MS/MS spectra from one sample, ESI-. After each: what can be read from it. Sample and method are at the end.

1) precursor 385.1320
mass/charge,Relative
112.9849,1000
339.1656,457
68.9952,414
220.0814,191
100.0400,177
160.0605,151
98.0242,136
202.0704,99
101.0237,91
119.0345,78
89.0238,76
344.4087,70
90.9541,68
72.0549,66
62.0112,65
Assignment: No annotation. The spectrum may be mixed. Retention 99 s. Collision energy 35.

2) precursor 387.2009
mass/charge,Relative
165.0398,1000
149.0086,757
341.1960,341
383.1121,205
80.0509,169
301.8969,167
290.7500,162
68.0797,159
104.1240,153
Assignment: Precursor loses CH2O2 to 341.1960. Formula candidates: C19H31O8- 0.64. Assuming C19H31O8-: fragments: 341.1960 C18H29O6-, 165.0398 C5H9O6-, 149.0086 C4H5O6-. The spectrum may be mixed. Retention 178 s. Collision energy 35.

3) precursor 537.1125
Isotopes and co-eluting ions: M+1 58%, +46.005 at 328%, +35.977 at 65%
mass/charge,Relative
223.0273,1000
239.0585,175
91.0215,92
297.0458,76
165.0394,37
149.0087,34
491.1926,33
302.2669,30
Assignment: Formula candidates: C30H21N2O6S- 0.54. If right, neutral C30H22N2O6S, [M-H]-. Retention 130 s. Collision energy 35.

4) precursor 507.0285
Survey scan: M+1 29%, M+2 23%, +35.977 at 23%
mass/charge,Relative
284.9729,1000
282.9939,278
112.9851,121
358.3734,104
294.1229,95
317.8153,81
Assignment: Reads as inorganic or metal-containing ion. Confidence 0.80. Retention 117 s. Collision energy 35.

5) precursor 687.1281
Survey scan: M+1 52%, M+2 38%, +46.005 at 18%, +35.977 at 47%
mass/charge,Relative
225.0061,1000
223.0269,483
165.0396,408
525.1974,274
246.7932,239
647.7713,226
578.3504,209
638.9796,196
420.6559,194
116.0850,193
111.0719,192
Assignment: Unknown. Retention 136 s. Collision energy 35.

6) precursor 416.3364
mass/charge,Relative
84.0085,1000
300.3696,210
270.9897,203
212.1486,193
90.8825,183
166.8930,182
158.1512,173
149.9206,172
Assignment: Formula candidates: C23H46NO5- 0.09. The spectrum may be mixed. Retention 135 s. Collision energy 35.

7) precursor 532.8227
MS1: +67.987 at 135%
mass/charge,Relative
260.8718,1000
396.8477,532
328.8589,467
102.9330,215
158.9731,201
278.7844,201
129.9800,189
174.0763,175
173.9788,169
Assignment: Reads as inorganic or metal-containing ion. A better scan would help confirm this. Confidence 0.76. Retention 44 s. Collision energy 35.

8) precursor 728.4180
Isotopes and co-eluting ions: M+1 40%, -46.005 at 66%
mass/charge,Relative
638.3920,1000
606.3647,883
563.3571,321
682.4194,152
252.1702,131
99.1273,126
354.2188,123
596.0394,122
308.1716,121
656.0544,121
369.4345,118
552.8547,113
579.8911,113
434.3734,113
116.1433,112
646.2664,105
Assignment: Formula candidates: C44H58NO8- 0.26; C37H62NO13- 0.15. Retention 112 s. Collision energy 35.

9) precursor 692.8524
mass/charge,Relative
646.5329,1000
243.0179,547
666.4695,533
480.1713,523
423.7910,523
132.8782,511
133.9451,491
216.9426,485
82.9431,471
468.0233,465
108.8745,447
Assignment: Reads as inorganic or metal-containing ion. Confidence 0.65. Retention 58 s. Collision energy 35.

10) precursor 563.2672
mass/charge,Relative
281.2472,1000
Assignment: Formula candidates: C30H43O8S- 0.15. Retention 174 s. Collision energy 35.

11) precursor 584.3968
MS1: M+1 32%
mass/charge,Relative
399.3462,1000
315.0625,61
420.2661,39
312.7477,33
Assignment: Formula candidates: C35H54NO6- 0.25. Retention 204 s. Collision energy 35.

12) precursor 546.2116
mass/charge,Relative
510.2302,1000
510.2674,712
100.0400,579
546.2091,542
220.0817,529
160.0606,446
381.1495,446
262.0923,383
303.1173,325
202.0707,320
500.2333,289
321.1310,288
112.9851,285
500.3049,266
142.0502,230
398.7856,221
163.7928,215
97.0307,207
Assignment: Best ion formula, uncertain: C19H36N3O15-. Confidence 0.62. Retention 97 s. Collision energy 35.
Peak formulas, by exact mass: 546.2091 C19H36N3O15- precursor; 381.1495 C14H25N2O10-; 303.1173 C12H19N2O7-; 262.0923 C10H16NO7-; 220.0817 C8H14NO6-; 202.0707 C8H12NO5-; 160.0606 C6H10NO4-; 142.0502 C6H8NO3-; 100.0400 C4H6NO2-

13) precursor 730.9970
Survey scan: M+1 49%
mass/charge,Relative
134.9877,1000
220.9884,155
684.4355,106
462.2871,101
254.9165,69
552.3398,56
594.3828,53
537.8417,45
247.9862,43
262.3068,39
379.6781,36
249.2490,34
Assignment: Unassigned. Retention 135 s. Collision energy 35.

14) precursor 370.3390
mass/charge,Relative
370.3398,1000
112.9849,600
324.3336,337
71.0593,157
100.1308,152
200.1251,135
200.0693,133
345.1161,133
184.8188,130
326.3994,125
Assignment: Best ion formula, uncertain: C23H45O3-. What was isolated is the M+1 isotope of that ion. Retention 227 s. Collision energy 35.

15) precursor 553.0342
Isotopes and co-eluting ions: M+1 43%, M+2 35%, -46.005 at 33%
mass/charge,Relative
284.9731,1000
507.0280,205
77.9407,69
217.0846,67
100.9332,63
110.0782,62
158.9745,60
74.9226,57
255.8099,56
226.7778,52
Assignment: Reads as inorganic or metal-containing ion. Confidence 0.80. Retention 151 s. Collision energy 35.

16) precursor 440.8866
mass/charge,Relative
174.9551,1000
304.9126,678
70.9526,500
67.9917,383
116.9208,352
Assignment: Reads as inorganic or metal-containing ion. Confidence 0.65. The spectrum may be mixed. Retention 195 s. Collision energy 35.

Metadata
Organism or sample type: Homo sapiens
Acquired on: Obitrap ID-X Tribrid
Material: tibial bone
Time: 790 days post-mortem
Clinical group: deceased body donor
Decomposition stage: Skeletonised
Method: HILIC, negative ESI, metabolomics
Title: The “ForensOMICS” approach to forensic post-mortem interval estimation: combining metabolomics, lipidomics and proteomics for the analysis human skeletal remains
